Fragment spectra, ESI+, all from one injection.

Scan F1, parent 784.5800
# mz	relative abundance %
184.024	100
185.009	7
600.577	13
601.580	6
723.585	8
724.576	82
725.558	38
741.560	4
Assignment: A weak lead: PC 36:3, C44H82NO8P, [M+H]+. This scan alone may not settle the call. Confidence 0.55. RT 2697 s.
Peak formulas, by exact mass: 184.024 C7H6NO5+; 724.576 C43H81O6P+•

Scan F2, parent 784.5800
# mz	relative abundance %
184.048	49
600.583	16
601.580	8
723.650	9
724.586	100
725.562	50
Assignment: Best ion formula, uncertain: C44H83NO8P+. This scan alone may not settle the call. RT 2632 s.

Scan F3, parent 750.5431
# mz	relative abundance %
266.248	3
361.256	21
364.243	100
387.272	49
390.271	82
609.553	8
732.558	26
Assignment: Ion formula C43H77NO7P+; adduct and structure open. This scan alone may not settle the call. RT 2586 s.

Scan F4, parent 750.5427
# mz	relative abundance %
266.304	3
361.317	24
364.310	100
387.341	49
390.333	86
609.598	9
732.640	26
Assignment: Best ion formula, uncertain: C43H77NO7P+. This scan alone may not settle the call. RT 2648 s.

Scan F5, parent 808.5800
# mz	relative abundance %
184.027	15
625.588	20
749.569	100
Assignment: Likely formula C44H84NO8P ([M+Na]+, ion C44H84NNaO8P+). This scan alone may not settle the call. Confidence 0.73. RT 2599 s.
Peak formulas, by exact mass: 625.588 C41H78NaO2+

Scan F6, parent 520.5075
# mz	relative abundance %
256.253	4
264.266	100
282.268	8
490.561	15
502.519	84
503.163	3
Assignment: Best ion formula, uncertain: C34H66NO2+. Some main peaks are unassigned, so the spectrum may be mixed. RT 2634 s.

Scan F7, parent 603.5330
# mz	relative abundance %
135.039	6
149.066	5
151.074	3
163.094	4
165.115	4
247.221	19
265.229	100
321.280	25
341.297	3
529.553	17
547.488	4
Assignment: Ion formula C39H71O4+; adduct and structure open. This scan alone may not settle the call. Some main peaks are unassigned, so the spectrum may be mixed. RT 2684 s.

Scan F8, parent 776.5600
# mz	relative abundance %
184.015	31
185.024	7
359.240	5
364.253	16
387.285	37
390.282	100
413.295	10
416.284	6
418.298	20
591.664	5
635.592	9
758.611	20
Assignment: Best ion formula, uncertain: C45H79NO7P+. This scan alone may not settle the call. RT 2716 s.

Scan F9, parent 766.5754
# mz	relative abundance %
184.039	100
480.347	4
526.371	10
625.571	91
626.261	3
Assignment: Best ion formula, uncertain: C44H81NO7P+. This scan alone may not settle the call. Confidence 0.67. RT 2445 s.
Peak formulas, by exact mass: 184.039 C11H6NO2+

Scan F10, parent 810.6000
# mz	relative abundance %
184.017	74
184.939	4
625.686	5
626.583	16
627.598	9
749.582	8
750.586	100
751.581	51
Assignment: Best ion formula, uncertain: C46H85NO8P+. RT 2594 s.

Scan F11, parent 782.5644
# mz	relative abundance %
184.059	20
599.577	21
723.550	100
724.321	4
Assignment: Best ion formula, uncertain: C42H82NNaO8P+. RT 2654 s.

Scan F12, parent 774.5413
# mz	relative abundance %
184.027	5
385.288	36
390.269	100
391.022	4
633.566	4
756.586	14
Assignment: Best ion formula, uncertain: C45H77NO7P+. This scan alone may not settle the call. Confidence 0.72. RT 2487 s.

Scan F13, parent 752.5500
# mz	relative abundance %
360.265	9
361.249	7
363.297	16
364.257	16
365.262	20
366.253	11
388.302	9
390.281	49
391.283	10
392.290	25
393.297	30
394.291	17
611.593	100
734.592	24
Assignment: Best ion formula, uncertain: C43H77NO7P+. What was isolated is the M+2 isotope of that ion. RT 2703 s.

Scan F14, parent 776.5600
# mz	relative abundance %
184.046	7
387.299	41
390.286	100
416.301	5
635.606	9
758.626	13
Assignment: Ion formula C45H79NO7P+; adduct and structure open. This scan alone may not settle the call. RT 2651 s.

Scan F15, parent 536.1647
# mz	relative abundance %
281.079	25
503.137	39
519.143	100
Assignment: Reads as siloxane background ion. This scan alone may not settle the call. Confidence 0.93. RT 2456 s.

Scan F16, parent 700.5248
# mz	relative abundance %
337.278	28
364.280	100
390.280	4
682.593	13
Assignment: Ion formula C39H75NO7P+; adduct and structure open. This scan alone may not settle the call. RT 2609 s.

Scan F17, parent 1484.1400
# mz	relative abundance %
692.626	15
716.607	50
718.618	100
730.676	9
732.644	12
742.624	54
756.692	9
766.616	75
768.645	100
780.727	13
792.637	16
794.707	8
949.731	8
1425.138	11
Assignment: Best ion formula, uncertain: C84H161N2O14P2+. This ion alone may not settle the call. Some main peaks are unassigned, so the spectrum may be mixed. RT 2514 s.

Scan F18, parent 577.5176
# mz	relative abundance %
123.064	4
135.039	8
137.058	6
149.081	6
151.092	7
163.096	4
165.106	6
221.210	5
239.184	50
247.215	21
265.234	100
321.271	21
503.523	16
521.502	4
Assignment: Ion formula C37H69O4+; adduct and structure open. This scan alone may not settle the call. Some main peaks are unassigned, so the spectrum may be mixed. RT 2668 s.

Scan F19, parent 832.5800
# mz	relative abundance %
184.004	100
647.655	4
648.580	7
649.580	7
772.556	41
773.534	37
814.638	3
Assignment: A weak lead: PC 38:4, C46H84NO8P, [M+Na]+. This ion alone may not settle the call. Confidence 0.55. RT 2393 s.
Peak formulas, by exact mass: 773.534 C43H77NNaO7P+•

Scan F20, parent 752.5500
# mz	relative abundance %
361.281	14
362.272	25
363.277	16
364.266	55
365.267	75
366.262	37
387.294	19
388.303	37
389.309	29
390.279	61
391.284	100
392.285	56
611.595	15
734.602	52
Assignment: Best ion formula, uncertain: C43H77NO7P+. What was isolated is the M+2 isotope of that ion. Confidence 0.72. RT 2577 s.

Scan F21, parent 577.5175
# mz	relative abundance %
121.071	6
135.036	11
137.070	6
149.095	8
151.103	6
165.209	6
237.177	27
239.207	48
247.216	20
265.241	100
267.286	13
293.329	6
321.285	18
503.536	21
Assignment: Ion formula C37H69O4+; adduct and structure open. This scan alone may not settle the call. Some main peaks are unassigned, so the spectrum may be mixed. RT 2728 s.

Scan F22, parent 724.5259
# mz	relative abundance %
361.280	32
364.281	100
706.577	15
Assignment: Best ion formula, uncertain: C41H75NO7P+. RT 2702 s.

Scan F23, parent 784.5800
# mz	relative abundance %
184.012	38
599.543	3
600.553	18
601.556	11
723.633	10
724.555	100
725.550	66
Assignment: Best ion formula, uncertain: C44H83NO8P+. This scan alone may not settle the call. Confidence 0.71. RT 2571 s.
Peak formulas, by exact mass: 600.553 C36H74NO5+; 601.556 C40H73O3+; 725.550 C42H78O7P+ (C2H5NO lost)

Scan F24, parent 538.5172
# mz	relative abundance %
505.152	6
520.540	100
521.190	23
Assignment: Best ion formula, uncertain: C34H68NO3+. This scan alone may not settle the call. Some main peaks are unassigned, so the spectrum may be mixed. RT 2641 s.

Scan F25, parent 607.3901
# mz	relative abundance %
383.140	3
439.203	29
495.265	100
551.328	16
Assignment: Likely formula C38H55O4P ([M+H]+, ion C38H56O4P+). Likely class: Organic phosphoric acids and derivatives. Confidence 0.88. RT 2399 s.
Peak formulas, by exact mass: 439.203 C26H32O4P+; 495.265 C30H40O4P+; 551.328 C34H48O4P+ (C4H8 lost)
Candidates for C38H55O4P [M+H]+, with the chance of each: CC(C)(C)c1ccc(OP(=O)(Oc2ccc(C(C)(C)C)cc2C(C)(C)C)Oc2ccc(C(C)(C)C)cc2C(C)(C)C)cc1 (in silico): 0.16; (2-tert-butylphenyl) bis(2,4-ditert-butylphenyl) phosphate, CC(C)(C)c1ccc(OP(=O)(Oc2ccccc2C(C)(C)C)Oc2ccc(C(C)(C)C)cc2C(C)(C)C)c(C(C)(C)C)c1: 0.04; none of these: 0.80

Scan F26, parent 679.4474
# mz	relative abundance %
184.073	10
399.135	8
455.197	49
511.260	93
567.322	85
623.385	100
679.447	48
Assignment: Likely formula C42H63O5P ([M+H]+, ion C42H64O5P+). Likely class: Organic phosphoric acids and derivatives. Confidence 0.81. RT 2447 s.
Peak formulas, by exact mass: 399.135 C22H24O5P+; 455.197 C26H32O5P+; 511.260 C30H40O5P+; 567.322 C34H48O5P+; 623.385 C38H56O5P+ (C4H8 lost); 679.447 C42H64O5P+ precursor

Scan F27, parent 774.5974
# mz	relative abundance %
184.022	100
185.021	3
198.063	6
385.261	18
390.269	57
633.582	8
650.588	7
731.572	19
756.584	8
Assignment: Best ion formula, uncertain: C43H85NO8P+. This scan alone may not settle the call. RT 2650 s.

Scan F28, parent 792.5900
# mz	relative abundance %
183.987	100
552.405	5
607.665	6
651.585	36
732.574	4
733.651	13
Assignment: Best ion formula, uncertain: C46H83NO7P+. RT 2588 s.

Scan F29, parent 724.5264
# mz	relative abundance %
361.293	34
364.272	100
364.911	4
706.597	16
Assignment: Best ion formula, uncertain: C41H75NO7P+. This scan alone may not settle the call. RT 2575 s.

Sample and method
Source: Homo sapiens
Mass spectrometer: LTQ Orbitrap Velos
Preparation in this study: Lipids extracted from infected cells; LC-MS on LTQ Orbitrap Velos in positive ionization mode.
Sample: material: cells; strain: 2B4; dose: MOI 5; method: lipidomics, positive ionization, LTQ Orbitrap Velos; time: 12 h post-infection; treatment: mock infection
Study: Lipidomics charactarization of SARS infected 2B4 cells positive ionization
